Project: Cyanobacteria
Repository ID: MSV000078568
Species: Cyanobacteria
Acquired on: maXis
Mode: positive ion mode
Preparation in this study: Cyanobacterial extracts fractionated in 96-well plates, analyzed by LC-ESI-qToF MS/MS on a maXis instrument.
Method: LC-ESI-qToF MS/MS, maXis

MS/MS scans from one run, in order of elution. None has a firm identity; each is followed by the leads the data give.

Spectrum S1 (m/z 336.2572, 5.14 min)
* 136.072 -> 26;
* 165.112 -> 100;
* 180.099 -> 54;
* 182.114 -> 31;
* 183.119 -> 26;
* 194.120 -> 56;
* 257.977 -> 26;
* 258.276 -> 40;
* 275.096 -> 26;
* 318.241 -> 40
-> Tentative composition C20H34NO3+. This scan alone may not settle the call. Much of the strong signal is not assigned to this ion.

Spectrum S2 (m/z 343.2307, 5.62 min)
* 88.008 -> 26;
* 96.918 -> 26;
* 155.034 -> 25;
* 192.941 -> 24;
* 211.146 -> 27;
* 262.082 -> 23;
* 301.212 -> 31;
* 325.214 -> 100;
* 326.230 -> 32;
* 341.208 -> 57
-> Tentative composition C22H31O3+. This scan alone may not settle the call.

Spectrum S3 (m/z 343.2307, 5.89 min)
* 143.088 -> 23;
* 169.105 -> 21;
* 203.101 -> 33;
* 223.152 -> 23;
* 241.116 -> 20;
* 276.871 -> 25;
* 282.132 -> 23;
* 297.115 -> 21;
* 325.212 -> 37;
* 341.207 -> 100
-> Tentative composition C22H31O3+. This scan alone may not settle the call.

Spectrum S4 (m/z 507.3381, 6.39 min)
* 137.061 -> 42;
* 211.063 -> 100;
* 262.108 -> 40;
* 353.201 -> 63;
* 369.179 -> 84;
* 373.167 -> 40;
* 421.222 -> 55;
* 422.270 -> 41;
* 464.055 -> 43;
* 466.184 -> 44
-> Tentative composition C29H47O7+. This scan alone may not settle the call.

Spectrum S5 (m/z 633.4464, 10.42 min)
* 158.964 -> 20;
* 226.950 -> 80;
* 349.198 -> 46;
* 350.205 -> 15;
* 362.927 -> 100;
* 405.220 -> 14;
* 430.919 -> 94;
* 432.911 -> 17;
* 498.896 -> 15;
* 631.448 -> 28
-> Tentative composition C39H62NaO5+. Another ion of the same compound would help confirm this.

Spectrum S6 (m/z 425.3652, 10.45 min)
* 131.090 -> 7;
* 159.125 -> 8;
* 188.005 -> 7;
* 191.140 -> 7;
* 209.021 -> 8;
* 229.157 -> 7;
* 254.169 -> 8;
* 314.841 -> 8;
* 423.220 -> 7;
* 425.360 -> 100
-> Tentative composition C24H50NaO4+. Another ion of the same compound would help confirm this.

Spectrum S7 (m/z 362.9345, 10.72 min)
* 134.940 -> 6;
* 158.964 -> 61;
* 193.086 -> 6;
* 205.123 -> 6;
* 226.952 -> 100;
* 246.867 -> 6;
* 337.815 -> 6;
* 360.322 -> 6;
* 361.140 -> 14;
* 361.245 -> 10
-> Reads as inorganic or metal-containing ion. This scan alone may not settle the call. Estimated probability 0.62.

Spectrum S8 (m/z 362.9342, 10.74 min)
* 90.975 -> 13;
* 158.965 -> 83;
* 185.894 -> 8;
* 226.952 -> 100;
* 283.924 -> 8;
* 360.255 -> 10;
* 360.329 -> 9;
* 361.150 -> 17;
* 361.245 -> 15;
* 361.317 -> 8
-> Reads as inorganic or metal-containing ion. This scan alone may not settle the call. Estimated probability 0.62.
